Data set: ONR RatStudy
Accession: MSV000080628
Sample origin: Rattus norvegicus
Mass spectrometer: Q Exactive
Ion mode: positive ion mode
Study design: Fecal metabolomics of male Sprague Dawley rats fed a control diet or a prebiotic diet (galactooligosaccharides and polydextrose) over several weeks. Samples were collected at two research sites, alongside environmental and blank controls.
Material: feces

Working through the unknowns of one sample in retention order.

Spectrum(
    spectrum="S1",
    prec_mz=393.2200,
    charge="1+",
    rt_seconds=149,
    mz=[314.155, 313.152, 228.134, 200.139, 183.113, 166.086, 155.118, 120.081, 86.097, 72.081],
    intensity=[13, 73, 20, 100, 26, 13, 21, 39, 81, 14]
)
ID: Fragments with one fitting formula: 120.081 C8H10N+, 86.097 C5H12N+, 72.081 C4H10N+. Commonly read as 120.081 (phenylalanine immonium), 86.097 (leucine or isoleucine immonium), though other structures fit.

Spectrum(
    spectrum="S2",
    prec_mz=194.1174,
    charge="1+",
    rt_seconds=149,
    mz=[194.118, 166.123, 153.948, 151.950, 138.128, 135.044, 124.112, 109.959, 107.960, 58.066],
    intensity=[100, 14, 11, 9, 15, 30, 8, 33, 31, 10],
    assignment=["precursor", "C10H16NO+ loss of CO", "", "", "C9H16N+ loss of C2O2", "C8H7O2+ loss of C3H9N", "C8H14N+ loss of C3H2O2", "", "", "C3H8N+"]
)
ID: Ion C11H16NO2+, likely [M+H]+ of C11H15NO2; structure open.

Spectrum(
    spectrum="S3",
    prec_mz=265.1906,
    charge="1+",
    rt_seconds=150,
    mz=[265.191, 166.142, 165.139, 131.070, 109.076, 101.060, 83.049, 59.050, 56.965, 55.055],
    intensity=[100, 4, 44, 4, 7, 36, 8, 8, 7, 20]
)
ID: Candidate ion formulas, none certain: C15H25N2O2+ 0.35. Fragments with one fitting formula: 165.139 C10H17N2+, 109.076 C6H9N2+, 59.050 C3H7O+, 55.055 C4H7+.

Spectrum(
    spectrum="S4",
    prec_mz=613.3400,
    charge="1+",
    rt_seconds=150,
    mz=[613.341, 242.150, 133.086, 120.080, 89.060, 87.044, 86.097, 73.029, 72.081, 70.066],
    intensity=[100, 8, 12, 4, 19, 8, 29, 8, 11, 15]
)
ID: Fragments with one fitting formula: 120.080 C8H10N+, 89.060 C4H9O2+, 87.044 C4H7O2+, 86.097 C5H12N+, 73.029 C3H5O2+, 72.081 C4H10N+, 70.066 C4H8N+. Commonly read as 89.060 (polyethylene glycol unit), 86.097 (leucine or isoleucine immonium), 70.066 (proline immonium), though other structures fit.

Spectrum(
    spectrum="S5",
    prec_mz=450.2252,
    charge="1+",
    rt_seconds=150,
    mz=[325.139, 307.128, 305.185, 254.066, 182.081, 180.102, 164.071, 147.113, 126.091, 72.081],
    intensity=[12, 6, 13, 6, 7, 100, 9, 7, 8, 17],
    assignment=["C15H21N2O6+", "C15H19N2O5+", "C17H25N2O3+", "C11H12NO6+", "C9H12NO3+", "C10H14NO2+", "C9H10NO2+", "C6H15N2O2+", "C7H12NO+", "C4H10N+"]
)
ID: Best ion formula, uncertain: C22H32N3O7+.

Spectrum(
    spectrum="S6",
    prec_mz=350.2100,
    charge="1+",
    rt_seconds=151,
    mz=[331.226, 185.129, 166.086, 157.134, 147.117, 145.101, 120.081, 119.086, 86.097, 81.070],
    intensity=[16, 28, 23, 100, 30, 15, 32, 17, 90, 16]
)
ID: Fragments with one fitting formula: 147.117 C11H15+, 145.101 C11H13+, 120.081 C8H10N+, 119.086 C9H11+, 86.097 C5H12N+, 81.070 C6H9+. Commonly read as 120.081 (phenylalanine immonium), 86.097 (leucine or isoleucine immonium), though other structures fit.

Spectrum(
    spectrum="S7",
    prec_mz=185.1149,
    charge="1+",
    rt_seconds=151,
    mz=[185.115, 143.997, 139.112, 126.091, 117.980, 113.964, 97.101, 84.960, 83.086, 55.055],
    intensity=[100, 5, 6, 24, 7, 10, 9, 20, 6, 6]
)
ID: Likely inorganic or metal-containing ion. This scan alone may not settle the call.

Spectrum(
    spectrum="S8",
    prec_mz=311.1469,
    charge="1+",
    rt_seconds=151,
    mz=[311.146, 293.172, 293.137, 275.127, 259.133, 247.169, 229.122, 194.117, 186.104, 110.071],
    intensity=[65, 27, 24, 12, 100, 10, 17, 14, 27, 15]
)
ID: Losses from the precursor: H2O to 293.137, 2 H2O to 275.127.
